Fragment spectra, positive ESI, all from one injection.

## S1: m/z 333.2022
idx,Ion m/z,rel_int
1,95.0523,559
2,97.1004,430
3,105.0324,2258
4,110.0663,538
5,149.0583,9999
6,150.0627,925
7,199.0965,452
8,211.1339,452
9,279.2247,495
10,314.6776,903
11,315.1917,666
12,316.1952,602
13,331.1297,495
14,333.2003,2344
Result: Tentative composition C20H29O4+. A better scan would help confirm this. (p = 0.75). tR 5.6 min.

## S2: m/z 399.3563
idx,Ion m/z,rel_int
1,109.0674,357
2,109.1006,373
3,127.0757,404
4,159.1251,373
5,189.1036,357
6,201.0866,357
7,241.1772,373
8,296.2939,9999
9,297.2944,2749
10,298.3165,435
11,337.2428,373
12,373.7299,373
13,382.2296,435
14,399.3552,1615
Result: Tentative composition C23H47N2O3+. (p = 0.69). tR 5.7 min.
Possible structures for C23H46N2O3 [M+H]+ (probability): pendecamaine, CCCCCCCCCCCCCCCC(=O)NCCC[N+](C)(C)CC(=O)[O-] (0.49); none of these (0.51)

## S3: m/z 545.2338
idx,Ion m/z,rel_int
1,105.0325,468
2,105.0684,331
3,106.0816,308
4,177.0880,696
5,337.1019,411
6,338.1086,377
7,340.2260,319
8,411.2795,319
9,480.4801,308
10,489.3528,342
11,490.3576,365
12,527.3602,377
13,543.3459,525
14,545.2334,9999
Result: Composition C27H38NaO10+; not identified further. Another ion of the same compound would help confirm this. tR 5.7 min.

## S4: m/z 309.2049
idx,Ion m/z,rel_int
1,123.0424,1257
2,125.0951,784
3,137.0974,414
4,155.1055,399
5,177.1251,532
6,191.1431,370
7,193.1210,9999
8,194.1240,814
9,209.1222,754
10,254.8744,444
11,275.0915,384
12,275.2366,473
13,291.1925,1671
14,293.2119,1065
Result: Neutral losses: H2O to 291.1925. A weak lead: FA 18:4;O2, C18H28O4, [M+H]+. (p = 0.51). tR 5.7 min.

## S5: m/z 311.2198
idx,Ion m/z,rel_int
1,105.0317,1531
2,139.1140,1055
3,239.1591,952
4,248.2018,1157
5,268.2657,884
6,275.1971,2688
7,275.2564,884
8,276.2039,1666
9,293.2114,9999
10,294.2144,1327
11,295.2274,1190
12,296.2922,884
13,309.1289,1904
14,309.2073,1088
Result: Neutral losses: 2 H2O to 275.1971. Tentative composition C18H31O4+. (p = 0.60). tR 5.6 min.

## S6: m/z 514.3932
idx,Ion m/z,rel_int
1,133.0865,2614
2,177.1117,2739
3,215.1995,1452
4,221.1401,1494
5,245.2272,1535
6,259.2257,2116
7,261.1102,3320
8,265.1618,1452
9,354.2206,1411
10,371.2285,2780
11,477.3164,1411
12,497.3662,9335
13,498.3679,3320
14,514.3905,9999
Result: Neutral losses: NH3 to 497.3662. Likely formula C25H52O9 ([M+NH4]+, ion C25H56NO9+). A better scan would help confirm this. (p = 0.75). tR 5.6 min.
Possible structures for C25H52O9 [M+NH4]+ (probability): CCCCCCCCCOCCOCCOCCOCCOCCOCCOCCOCCO (0.38); none of these (0.62)

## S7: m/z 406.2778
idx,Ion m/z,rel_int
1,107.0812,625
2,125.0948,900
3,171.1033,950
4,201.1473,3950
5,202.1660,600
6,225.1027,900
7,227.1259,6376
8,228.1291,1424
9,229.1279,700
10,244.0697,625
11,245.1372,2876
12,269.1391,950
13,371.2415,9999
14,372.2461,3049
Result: Neutral losses: H2O + NH3 to 371.2415. Tentative composition C20H40NO7+. tR 5.5 min.

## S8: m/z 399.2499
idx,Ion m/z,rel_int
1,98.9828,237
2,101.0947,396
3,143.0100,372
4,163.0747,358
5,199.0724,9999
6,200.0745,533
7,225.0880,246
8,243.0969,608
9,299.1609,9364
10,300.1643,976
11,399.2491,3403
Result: Assigned ions: 299.1609 C12H28O6P+, 243.0969 C8H20O6P+. Likely Tri(butoxyethyl)phosphate, CCCCOCCOP(=O)(OCCOCCCC)OCCOCCCC (C18H39O7P, [M+H]+). Class: Organic phosphoric acids and derivatives. (p = 0.90). tR 6.1 min.
Possible structures for C18H39O7P [M+H]+ (probability): Tri(butoxyethyl)phosphate, CCCCOCCOP(=O)(OCCOCCCC)OCCOCCCC (0.90); none of these (0.10)

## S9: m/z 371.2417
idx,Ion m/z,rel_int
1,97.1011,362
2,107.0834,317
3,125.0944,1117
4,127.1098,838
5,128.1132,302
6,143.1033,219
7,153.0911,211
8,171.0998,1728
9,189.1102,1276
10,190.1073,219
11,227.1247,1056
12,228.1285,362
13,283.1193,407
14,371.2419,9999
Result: Tentative composition C20H35O6+. A better scan would help confirm this. (p = 0.70). tR 5.5 min.

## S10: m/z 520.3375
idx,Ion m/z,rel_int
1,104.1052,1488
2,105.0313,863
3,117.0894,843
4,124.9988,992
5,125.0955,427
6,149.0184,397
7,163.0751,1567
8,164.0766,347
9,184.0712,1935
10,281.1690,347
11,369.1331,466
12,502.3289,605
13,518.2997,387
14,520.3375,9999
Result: Neutral losses: H2O to 502.3289. Fragments: 184.0712 C5H15NO4P+, 163.0751 C10H11O2+, 104.1052 C5H14NO+. Tentative composition C26H51NO7P+. (p = 0.60). tR 5.6 min.

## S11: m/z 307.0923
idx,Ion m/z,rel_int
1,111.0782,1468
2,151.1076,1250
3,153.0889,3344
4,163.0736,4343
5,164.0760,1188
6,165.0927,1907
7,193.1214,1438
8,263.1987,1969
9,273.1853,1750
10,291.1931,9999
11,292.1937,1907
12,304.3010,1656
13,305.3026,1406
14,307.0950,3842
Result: Tentative composition C17H16NaO4+. Much of the strong signal is not assigned to this ion. tR 5.8 min.

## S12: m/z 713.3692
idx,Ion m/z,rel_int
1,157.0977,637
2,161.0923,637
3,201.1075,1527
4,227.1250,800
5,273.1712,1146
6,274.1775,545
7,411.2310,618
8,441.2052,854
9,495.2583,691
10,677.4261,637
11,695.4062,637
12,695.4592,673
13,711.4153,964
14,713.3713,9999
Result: Likely formula C34H58O14 ([M+Na]+, ion C34H58NaO14+). Another ion of the same compound would help confirm this. (p = 0.77). tR 5.5 min.

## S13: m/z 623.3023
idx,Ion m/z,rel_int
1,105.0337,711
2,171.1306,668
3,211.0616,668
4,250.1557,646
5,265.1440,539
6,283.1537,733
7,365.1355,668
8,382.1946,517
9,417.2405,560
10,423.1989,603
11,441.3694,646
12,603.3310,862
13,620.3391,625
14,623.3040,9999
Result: Composition C30H48NaO12+; not identified further. Another ion of the same compound would help confirm this. (p = 0.91). tR 6.1 min.

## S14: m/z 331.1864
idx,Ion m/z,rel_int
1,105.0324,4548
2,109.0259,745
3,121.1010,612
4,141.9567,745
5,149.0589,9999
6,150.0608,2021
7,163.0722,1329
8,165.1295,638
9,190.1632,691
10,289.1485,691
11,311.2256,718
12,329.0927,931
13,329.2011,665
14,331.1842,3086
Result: Tentative composition C18H28NaO4+. A better scan would help confirm this. (p = 0.69). tR 5.8 min.
Possible structures for C18H28O4 [M+Na]+ (probability): 2-(2-heptoxyethoxy)ethyl benzoate, CCCCCCCOCCOCCOC(=O)c1ccccc1 (0.24); none of these (0.76)

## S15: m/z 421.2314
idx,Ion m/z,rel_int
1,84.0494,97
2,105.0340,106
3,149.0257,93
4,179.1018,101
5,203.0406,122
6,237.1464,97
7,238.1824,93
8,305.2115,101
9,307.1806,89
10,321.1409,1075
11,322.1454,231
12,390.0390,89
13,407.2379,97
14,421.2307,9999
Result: [M+Na]+ of C18H39O7P; best candidate, uncertain: Tri(butoxyethyl)phosphate, CCCCOCCOP(=O)(OCCOCCCC)OCCOCCCC. Class: Organic phosphoric acids and derivatives. (p = 0.61). tR 6.1 min.
Possible structures for C18H39O7P [M+Na]+ (probability): Tri(butoxyethyl)phosphate, CCCCOCCOP(=O)(OCCOCCCC)OCCOCCCC (0.66); none of these (0.34)

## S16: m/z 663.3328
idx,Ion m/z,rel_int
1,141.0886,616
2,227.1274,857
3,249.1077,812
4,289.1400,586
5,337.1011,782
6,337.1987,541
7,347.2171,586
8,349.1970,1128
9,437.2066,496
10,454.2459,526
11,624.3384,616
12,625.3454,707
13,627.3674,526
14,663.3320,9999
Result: Likely formula C33H52O12 ([M+Na]+, ion C33H52NaO12+). Another ion of the same compound would help confirm this. (p = 0.83). tR 5.5 min.

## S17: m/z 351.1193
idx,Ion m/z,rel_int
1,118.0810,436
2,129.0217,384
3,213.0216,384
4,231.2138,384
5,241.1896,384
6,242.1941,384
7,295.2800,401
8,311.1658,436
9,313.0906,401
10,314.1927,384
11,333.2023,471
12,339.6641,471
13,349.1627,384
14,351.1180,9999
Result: Composition C19H20NaO5+; not identified further. Another ion of the same compound would help confirm this. tR 5.7 min.

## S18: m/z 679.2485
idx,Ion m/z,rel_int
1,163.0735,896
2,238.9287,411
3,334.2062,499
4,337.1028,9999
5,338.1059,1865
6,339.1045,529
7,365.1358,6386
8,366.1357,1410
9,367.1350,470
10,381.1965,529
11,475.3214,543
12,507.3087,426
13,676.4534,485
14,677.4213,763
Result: Tentative composition C35H35N8O5S+. A better scan would help confirm this. (p = 0.70). tR 5.9 min.
Possible structures for C35H34N8O5S [M+H]+ (probability): [C-]#[N+]C(=Cc1cc2c(s1)-c1ccc(N(C)CCOC(=O)NCc3ccc(COc4nc(N)nc5nc[nH]c45)cc3)cc1C2(C)C)C(=O)OC (0.21); COC(=O)C(C#N)=Cc1cc2c(s1)-c1ccc(N(C)CCOC(=O)NCc3ccc(COc4nc(N)nc5nc[nH]c45)cc3)cc1C2(C)C (0.11); none of these (0.68)

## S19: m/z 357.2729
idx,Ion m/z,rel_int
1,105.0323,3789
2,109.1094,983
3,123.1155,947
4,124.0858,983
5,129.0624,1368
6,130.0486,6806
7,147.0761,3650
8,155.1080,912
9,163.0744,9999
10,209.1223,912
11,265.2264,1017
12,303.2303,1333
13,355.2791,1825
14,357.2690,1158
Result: Tentatively Gln-C14:0, CCCCCCCCCCCCCC(=O)NC(CCC(N)=O)C(=O)O or a related isomer (C19H36N2O4, [M+H]+). A better scan would help confirm this. (p = 0.53). tR 5.6 min.
Possible structures for C19H36N2O4 [M+H]+ (probability): Gln-C14:0, CCCCCCCCCCCCCC(=O)NC(CCC(N)=O)C(=O)O (0.15); 5-amino-5-oxo-4-(tetradecanoylamino)pentanoic acid, CCCCCCCCCCCCCC(=O)NC(CCC(=O)O)C(N)=O (0.03); none of these (0.82)

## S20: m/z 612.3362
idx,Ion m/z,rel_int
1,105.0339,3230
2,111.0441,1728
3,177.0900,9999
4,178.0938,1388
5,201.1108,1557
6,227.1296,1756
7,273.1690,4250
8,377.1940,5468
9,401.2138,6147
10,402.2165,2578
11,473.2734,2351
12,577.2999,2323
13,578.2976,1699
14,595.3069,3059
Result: Neutral losses: NH3 to 595.3069, H2O + NH3 to 577.2999. Likely formula C31H46O11 ([M+NH4]+, ion C31H50NO11+). (p = 0.81). tR 6.1 min.

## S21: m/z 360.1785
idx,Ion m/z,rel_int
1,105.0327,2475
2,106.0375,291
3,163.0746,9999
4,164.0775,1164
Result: Main product ions: 163.0746 C10H11O2+, 105.0327 C7H5O+. [M+NH4]+ of C20H22O5; probably Di(propylene glycol) dibenzoate, CC(COCC(C)OC(=O)c1ccccc1)OC(=O)c1ccccc1 or a near isomer. Class: Benzene and substituted derivatives. (p = 0.83). tR 5.9 min.
Possible structures for C20H22O5 [M+NH4]+ (probability): Di(propylene glycol) dibenzoate, CC(COCC(C)OC(=O)c1ccccc1)OC(=O)c1ccccc1 (0.31); 2-(2-benzoyloxypropoxy)propyl benzoate, CC(COC(=O)c1ccccc1)OCC(C)OC(=O)c1ccccc1 (0.14); 2-(1-benzoyloxypropan-2-yloxy)propyl benzoate, CC(COC(=O)c1ccccc1)OC(C)COC(=O)c1ccccc1 (0.06); 3-(3-benzoyloxypropoxy)propyl benzoate, O=C(OCCCOCCCOC(=O)c1ccccc1)c1ccccc1 (0.04); none of these (0.45)

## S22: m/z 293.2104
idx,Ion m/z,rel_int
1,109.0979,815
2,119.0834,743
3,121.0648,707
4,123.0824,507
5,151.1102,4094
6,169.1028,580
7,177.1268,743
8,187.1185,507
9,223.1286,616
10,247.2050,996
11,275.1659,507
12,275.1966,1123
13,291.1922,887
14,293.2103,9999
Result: Neutral losses: H2O to 275.1966, CH2O2 to 247.2050. Assigned ions: 275.1966 C18H27O2+, 247.2050 C17H27O+, 151.1102 C10H15O+. Tentative composition C18H29O3+. (p = 0.63). tR 5.6 min.
Possible structures for C18H28O3 [M+H]+ (probability): Mueggelone, CCC=CCC1OC1C=CC1CCCCCCCC(=O)O1 (0.16); none of these (0.84)

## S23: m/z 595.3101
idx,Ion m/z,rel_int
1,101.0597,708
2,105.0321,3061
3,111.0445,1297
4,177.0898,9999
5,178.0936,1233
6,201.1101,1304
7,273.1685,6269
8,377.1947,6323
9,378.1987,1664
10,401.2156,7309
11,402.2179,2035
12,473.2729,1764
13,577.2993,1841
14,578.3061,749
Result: Neutral losses: H2O to 577.2993. Fragments: 401.2156 C20H33O8+, 377.1947 C21H29O6+, 177.0898 C11H13O2+. Tentative composition C31H47O11+. (p = 0.75). tR 6.1 min.

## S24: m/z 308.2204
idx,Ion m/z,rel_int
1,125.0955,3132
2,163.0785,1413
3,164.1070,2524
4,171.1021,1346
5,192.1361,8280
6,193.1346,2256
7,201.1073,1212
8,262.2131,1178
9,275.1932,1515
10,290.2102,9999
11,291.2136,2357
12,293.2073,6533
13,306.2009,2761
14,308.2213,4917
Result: Neutral losses: H2O to 290.2102, CH2O2 to 262.2131. Tentative composition C18H30NO3+. A better scan would help confirm this. (p = 0.78). tR 5.7 min.

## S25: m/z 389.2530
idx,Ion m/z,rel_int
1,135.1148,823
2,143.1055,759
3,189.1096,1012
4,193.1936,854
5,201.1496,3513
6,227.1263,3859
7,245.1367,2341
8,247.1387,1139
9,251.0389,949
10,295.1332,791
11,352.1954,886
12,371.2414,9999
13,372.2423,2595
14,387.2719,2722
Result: Neutral losses: H2O to 371.2414. Tentative composition C20H37O7+. tR 5.5 min.

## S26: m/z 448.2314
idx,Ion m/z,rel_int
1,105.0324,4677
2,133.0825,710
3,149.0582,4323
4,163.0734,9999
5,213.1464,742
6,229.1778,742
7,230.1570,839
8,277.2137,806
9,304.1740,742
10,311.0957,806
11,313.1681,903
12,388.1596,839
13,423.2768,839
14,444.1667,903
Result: Tentative composition C24H34NO7+. A better scan would help confirm this. (p = 0.69). tR 6.0 min.
Possible structures for C24H30O7 [M+NH4]+ (probability): CC(COCCOCCOCC(C)OC(=O)c1ccccc1)OC(=O)c1ccccc1 (0.27); none of these (0.73)

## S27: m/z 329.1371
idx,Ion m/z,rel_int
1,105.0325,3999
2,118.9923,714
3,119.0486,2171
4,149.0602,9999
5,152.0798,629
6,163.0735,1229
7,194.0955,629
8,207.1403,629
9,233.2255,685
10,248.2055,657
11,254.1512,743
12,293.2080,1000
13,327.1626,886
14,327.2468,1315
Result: Main product ions: 163.0735 C10H11O2+, 149.0602 C9H9O2+, 119.0486 C8H7O+, 105.0325 C7H5O+. Likely formula C19H20O5 ([M+H]+, ion C19H21O5+). (p = 0.85). tR 5.7 min.

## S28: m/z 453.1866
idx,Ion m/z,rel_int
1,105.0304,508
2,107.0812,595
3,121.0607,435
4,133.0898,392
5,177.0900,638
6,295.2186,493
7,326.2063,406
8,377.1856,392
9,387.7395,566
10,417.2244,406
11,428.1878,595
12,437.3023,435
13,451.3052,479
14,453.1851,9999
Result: Tentative composition C24H30NaO7+. Another ion of the same compound would help confirm this. tR 6.0 min.

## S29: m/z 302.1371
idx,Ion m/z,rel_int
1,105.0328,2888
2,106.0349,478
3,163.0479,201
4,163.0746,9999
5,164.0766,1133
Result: Fragments: 163.0746 C10H11O2+, 105.0328 C7H5O+. Likely CC(COC(=O)c1ccccc1)OC(=O)c1ccccc1 (C17H16O4, [M+NH4]+). Class: Benzene and substituted derivatives. (p = 0.80). tR 5.8 min.
Possible structures for C17H16O4 [M+NH4]+ (probability): CC(COC(=O)c1ccccc1)OC(=O)c1ccccc1 (0.80); none of these (0.20)

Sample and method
Organism: Homo sapiens
Mass spectrometer: maXis
Run details: material: skin swab
Title: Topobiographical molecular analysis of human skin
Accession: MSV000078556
